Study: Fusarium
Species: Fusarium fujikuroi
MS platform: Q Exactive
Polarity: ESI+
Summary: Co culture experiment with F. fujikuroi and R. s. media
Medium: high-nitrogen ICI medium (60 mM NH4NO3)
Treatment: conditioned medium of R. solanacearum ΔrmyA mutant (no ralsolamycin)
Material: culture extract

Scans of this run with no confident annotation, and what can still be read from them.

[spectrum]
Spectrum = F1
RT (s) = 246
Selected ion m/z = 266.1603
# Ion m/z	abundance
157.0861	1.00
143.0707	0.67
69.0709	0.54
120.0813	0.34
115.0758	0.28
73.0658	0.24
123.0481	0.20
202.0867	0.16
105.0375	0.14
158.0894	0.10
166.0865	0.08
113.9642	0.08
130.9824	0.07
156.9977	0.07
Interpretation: Formula candidates: C11H24NO6+ 0.41. Fragments with one fitting formula: 73.0658 C4H9O+, 69.0709 C5H9+.

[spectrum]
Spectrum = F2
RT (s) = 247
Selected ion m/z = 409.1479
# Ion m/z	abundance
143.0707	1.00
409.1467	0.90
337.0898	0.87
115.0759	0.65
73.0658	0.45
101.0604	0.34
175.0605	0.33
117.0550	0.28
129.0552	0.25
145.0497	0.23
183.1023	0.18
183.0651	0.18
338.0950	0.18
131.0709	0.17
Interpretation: Formula candidates: C18H26NaO9+ 0.08. Fragments with one fitting formula: 117.0550 C5H9O3+, 101.0604 C5H9O2+, 73.0658 C4H9O+.

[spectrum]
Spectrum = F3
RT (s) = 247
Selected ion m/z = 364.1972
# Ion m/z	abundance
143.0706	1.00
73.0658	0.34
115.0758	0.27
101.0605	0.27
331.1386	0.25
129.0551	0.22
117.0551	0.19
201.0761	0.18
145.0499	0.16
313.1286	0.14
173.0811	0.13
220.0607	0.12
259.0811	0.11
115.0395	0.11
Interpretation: Formula candidates: C16H30NO8+ 0.44. Fragments with one fitting formula: 117.0551 C5H9O3+, 115.0395 C5H7O3+, 101.0605 C5H9O2+, 73.0658 C4H9O+.

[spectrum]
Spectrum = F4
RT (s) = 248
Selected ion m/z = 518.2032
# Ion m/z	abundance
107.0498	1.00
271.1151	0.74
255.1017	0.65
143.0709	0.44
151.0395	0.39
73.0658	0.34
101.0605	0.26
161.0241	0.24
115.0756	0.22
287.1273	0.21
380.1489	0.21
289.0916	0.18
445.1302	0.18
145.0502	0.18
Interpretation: Fragments with one fitting formula: 107.0498 C7H7O+, 101.0605 C5H9O2+, 73.0658 C4H9O+.

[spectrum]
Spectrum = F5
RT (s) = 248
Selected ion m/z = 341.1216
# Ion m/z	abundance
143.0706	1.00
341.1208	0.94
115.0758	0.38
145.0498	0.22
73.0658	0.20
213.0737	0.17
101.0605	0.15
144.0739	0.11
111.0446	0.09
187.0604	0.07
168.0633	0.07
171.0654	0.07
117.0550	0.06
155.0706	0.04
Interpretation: Fragments with one fitting formula: 117.0550 C5H9O3+, 101.0605 C5H9O2+, 73.0658 C4H9O+.

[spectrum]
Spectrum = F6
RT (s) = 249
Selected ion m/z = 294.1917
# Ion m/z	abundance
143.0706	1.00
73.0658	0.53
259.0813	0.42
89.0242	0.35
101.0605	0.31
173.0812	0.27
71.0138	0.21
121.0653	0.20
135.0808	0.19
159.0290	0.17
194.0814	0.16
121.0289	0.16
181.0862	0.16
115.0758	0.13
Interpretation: Fragments with one fitting formula: 101.0605 C5H9O2+, 89.0242 C3H5O3+, 73.0658 C4H9O+, 71.0138 C3H3O2+.

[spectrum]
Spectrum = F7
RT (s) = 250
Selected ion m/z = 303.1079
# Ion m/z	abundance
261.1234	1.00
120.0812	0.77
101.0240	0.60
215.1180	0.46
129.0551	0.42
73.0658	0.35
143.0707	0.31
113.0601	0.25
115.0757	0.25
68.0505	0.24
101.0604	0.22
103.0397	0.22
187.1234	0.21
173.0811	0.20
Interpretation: Fragments with one fitting formula: 120.0812 C8H10N+, 103.0397 C4H7O3+, 101.0604 C5H9O2+, 101.0240 C4H5O3+, 73.0658 C4H9O+, 68.0505 C4H6N+.

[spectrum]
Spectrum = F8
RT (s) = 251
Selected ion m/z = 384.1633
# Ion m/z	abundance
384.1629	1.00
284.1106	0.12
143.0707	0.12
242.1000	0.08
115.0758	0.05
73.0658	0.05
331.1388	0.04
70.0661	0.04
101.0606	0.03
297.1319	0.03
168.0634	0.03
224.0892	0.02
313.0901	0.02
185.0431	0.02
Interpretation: Fragments with one fitting formula: 101.0606 C5H9O2+, 73.0658 C4H9O+, 70.0661 C4H8N+.

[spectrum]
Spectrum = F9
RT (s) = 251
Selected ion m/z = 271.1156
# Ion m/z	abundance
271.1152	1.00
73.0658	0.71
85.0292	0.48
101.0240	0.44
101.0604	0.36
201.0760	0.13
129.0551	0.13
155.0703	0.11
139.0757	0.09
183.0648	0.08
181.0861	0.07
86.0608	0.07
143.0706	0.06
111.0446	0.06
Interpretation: Fragments with one fitting formula: 101.0604 C5H9O2+, 101.0240 C4H5O3+, 86.0608 C4H8NO+, 85.0292 C4H5O2+, 73.0658 C4H9O+.

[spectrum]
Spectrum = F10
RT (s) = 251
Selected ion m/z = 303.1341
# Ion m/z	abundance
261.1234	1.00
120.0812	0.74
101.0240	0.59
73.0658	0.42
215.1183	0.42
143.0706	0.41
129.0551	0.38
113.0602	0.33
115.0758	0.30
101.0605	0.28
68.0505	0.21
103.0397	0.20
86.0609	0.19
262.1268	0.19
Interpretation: Tentative composition C16H19N2O4+.
Fragment ions: 68.0505: C4H6N+ | 73.0658: C4H9O+ | 86.0609: C4H8NO+ | 101.0240: C4H5O3+ | 101.0605: C5H9O2+ | 103.0397: C4H7O3+ | 113.0602: C6H9O2+ loss of C10H10N2O2 | 115.0758: C6H11O2+ loss of C10H8N2O2 | 120.0812: C8H10N+ loss of C8H9NO4 | 129.0551: C6H9O3+ loss of C10H10N2O | 215.1183: C13H15N2O+ loss of C3H4O3 | 261.1234: C14H17N2O3+ loss of C2H2O

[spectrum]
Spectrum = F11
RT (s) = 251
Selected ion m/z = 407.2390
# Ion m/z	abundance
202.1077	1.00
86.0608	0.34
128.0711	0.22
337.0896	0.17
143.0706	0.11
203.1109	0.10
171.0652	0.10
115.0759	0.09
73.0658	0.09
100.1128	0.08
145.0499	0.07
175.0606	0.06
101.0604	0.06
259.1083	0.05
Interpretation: Formula candidates: C18H35N2O8+ 0.22. Fragments with one fitting formula: 101.0604 C5H9O2+, 100.1128 C6H14N+, 86.0608 C4H8NO+, 73.0658 C4H9O+.

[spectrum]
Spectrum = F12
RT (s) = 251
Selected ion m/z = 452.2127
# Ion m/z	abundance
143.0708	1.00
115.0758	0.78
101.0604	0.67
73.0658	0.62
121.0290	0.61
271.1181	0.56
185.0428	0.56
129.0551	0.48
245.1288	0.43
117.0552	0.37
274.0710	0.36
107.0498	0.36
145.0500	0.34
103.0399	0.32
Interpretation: Fragments with one fitting formula: 117.0552 C5H9O3+, 103.0399 C4H7O3+, 101.0604 C5H9O2+, 73.0658 C4H9O+.

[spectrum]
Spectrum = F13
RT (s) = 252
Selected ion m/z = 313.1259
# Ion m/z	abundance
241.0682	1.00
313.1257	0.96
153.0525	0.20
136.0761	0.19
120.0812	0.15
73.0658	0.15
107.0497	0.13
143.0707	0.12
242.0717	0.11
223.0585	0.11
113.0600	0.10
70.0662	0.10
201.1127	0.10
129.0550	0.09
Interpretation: Fragments with one fitting formula: 120.0812 C8H10N+, 73.0658 C4H9O+, 70.0662 C4H8N+.

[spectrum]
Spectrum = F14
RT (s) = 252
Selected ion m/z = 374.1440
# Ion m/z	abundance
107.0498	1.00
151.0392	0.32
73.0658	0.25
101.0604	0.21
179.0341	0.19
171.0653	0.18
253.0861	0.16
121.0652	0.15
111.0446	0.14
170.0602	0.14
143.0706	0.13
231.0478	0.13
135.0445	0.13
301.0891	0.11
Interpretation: Formula candidates: C20H24NO4S+ 0.16. Precursor loses C8H13NO5 to 171.0653. Fragments with one fitting formula: 101.0604 C5H9O2+, 73.0658 C4H9O+.

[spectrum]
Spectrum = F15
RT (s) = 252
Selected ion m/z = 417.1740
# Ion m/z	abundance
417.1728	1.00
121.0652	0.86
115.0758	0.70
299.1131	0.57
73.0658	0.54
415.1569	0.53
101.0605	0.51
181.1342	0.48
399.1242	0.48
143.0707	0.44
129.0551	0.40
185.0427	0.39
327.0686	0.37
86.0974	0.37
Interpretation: Fragments with one fitting formula: 101.0605 C5H9O2+, 86.0974 C5H12N+, 73.0658 C4H9O+.

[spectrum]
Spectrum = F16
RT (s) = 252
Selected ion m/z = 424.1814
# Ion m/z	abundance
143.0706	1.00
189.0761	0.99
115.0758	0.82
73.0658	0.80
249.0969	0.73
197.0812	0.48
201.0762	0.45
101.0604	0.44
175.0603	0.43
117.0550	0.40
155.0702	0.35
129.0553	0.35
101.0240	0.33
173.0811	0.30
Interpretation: Fragments with one fitting formula: 117.0550 C5H9O3+, 101.0604 C5H9O2+, 101.0240 C4H5O3+, 73.0658 C4H9O+.

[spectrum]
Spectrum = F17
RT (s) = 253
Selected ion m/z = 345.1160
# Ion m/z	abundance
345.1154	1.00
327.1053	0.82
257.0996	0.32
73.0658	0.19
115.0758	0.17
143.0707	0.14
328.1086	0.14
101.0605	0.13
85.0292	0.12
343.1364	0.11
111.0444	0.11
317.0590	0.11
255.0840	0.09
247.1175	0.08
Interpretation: Formula candidates: C19H21O4S+ 0.62. Under C19H21O4S+: assigned ions: 327.1053 C19H19O3S+, 257.0996 C16H17OS+, 255.0840 C16H15OS+, 247.1175 C15H19OS+, 115.0758 C6H11O2+, 111.0444 C6H7O2+, 101.0605 C5H9O2+, 85.0292 C4H5O2+, 73.0658 C4H9O+. Precursor loses H2O to 327.1053.

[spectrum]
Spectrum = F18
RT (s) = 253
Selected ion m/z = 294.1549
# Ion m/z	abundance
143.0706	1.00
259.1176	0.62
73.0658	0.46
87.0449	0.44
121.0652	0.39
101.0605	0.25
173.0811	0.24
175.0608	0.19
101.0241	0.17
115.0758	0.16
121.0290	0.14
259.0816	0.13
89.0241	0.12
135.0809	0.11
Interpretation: Likely formula C12H20O7 ([M+NH4]+, ion C12H24NO7+).
Fragment ions: 73.0658: C4H9O+ | 87.0449: C4H7O2+ | 89.0241: C3H5O3+ | 101.0241: C4H5O3+ loss of C8H19NO4 | 101.0605: C5H9O2+ loss of C7H15NO5 | 115.0758: C6H11O2+ loss of C6H13NO5 | 121.0290: C7H5O2+ loss of C5H19NO5 | 121.0652: C8H9O+ loss of C4H15NO6 | 135.0809: C9H11O+ loss of C3H13NO6 | 173.0811: C8H13O4+ loss of C4H11NO3 | 175.0608: C7H11O5+ loss of C5H13NO2 | 259.1176: C12H19O6+ loss of H2O + NH3

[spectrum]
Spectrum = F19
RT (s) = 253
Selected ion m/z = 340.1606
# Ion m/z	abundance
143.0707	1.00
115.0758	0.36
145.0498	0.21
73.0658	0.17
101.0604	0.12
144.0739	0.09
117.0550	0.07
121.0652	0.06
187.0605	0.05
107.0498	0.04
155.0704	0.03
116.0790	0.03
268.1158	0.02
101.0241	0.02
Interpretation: Formula candidates: C13H26NO9+ 0.58. The first would be C13H22O9 as [M+NH4]+. Under C13H26NO9+: peaks explained: 187.0605 C8H11O5+, 145.0498 C6H9O4+, 121.0652 C8H9O+, 117.0550 C5H9O3+, 115.0758 C6H11O2+, 101.0604 C5H9O2+, 73.0658 C4H9O+.

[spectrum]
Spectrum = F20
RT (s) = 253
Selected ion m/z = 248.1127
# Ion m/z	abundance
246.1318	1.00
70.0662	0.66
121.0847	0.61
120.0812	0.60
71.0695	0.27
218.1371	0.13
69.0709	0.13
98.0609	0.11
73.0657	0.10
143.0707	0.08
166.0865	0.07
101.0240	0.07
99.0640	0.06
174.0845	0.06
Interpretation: Fragments with one fitting formula: 120.0812 C8H10N+, 101.0240 C4H5O3+, 98.0609 C5H8NO+, 73.0657 C4H9O+, 70.0662 C4H8N+, 69.0709 C5H9+.

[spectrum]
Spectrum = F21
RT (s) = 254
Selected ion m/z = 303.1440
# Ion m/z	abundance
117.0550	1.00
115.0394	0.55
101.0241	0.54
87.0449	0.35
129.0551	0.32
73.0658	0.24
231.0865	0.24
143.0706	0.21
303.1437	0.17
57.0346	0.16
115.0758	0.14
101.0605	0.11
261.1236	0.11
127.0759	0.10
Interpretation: Formula candidates: C14H23O7+ 0.68. The first would be C14H22O7 as [M+H]+. Under C14H23O7+: assigned ions: 231.0865 C10H15O6+, 129.0551 C6H9O3+, 127.0759 C7H11O2+, 117.0550 C5H9O3+, 115.0758 C6H11O2+, 115.0394 C5H7O3+, 101.0605 C5H9O2+, 101.0241 C4H5O3+, 87.0449 C4H7O2+, 73.0658 C4H9O+, 57.0346 C3H5O+.

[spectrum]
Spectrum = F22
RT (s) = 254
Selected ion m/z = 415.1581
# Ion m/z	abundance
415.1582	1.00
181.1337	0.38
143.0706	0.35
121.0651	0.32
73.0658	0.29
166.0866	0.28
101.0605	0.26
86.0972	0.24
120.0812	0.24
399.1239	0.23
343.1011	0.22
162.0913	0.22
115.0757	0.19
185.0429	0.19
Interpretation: Fragments with one fitting formula: 120.0812 C8H10N+, 101.0605 C5H9O2+, 86.0972 C5H12N+, 73.0658 C4H9O+.

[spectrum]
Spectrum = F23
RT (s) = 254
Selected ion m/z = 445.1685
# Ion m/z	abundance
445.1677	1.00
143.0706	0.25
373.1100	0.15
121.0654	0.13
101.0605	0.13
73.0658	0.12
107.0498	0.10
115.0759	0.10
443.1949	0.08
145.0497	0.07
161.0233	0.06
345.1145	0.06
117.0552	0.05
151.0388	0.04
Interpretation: Formula candidates: C18H30NaO11+ 0.09. Precursor loses C12H20O10 to 121.0654. Fragments with one fitting formula: 117.0552 C5H9O3+, 101.0605 C5H9O2+, 73.0658 C4H9O+.

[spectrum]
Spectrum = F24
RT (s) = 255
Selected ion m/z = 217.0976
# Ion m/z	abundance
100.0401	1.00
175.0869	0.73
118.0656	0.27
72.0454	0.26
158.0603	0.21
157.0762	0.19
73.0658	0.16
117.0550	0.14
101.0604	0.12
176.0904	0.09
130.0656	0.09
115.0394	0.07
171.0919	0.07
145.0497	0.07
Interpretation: [M+H]+ of C12H12N2O2; best candidate, uncertain: N-Acetyl-beta-oxotryptamine, CC(=O)NCC(=O)c1c[nH]c2ccccc12. Likely class: Indoles and derivatives.
Possible structures for C12H12N2O2 [M+H]+ (probability): N-Acetyl-beta-oxotryptamine, CC(=O)NCC(=O)c1c[nH]c2ccccc12 (0.57) | other (0.43)
Fragment ions: 72.0454: C3H6NO+ loss of C9H7NO | 73.0658: C4H9O+ loss of C8H4N2O | 100.0401: C4H6NO2+ loss of C8H7N | 101.0604: C5H9O2+ loss of C7H4N2 | 118.0656: C8H8N+ loss of C4H5NO2 | 130.0656: C9H8N+ loss of C3H5NO2 | 157.0762: C10H9N2+ loss of C2H4O2 | 158.0603: C10H8NO+ loss of C2H5NO | 171.0919: C11H11N2+ loss of CH2O2 | 175.0869: C10H11N2O+ loss of C2H2O

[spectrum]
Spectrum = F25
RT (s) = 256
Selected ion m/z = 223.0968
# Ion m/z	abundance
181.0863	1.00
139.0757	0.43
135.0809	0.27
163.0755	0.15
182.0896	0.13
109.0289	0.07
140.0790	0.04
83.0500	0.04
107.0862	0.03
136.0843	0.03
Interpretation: Likely formula C12H14O4 ([M+H]+, ion C12H15O4+).
Fragment ions: 109.0289: C6H5O2+ loss of C6H10O2 | 135.0809: C9H11O+ loss of C3H4O3 | 139.0757: C8H11O2+ loss of C4H4O2 | 163.0755: C10H11O2+ loss of C2H4O2 | 181.0863: C10H13O3+ loss of C2H2O

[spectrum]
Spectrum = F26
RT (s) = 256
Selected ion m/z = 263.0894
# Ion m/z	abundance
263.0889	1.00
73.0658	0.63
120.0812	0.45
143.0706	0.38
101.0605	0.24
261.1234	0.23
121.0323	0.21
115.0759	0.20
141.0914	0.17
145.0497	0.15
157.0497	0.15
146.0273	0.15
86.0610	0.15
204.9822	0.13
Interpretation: Fragments with one fitting formula: 120.0812 C8H10N+, 101.0605 C5H9O2+, 86.0610 C4H8NO+, 73.0658 C4H9O+.

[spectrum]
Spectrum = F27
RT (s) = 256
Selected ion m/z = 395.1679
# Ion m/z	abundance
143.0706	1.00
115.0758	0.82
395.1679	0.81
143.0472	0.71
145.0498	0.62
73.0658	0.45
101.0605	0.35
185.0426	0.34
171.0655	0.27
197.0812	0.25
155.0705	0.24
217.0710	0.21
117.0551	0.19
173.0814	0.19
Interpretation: Fragments with one fitting formula: 117.0551 C5H9O3+, 101.0605 C5H9O2+, 73.0658 C4H9O+.

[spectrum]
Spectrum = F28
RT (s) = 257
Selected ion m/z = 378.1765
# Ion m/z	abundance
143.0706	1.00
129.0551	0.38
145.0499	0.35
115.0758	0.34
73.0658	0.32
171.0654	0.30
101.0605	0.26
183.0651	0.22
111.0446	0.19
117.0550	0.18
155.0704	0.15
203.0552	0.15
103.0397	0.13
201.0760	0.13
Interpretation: Fragments with one fitting formula: 117.0550 C5H9O3+, 103.0397 C4H7O3+, 101.0605 C5H9O2+, 73.0658 C4H9O+.

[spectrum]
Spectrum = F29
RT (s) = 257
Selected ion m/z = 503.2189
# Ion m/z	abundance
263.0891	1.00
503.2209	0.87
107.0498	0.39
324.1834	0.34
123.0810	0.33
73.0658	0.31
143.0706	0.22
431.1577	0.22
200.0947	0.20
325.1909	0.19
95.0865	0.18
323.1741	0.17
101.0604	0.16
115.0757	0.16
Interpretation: Formula candidates: C26H35N2O6S+ 0.11. Fragments with one fitting formula: 107.0498 C7H7O+, 101.0604 C5H9O2+, 95.0865 C7H11+, 73.0658 C4H9O+.
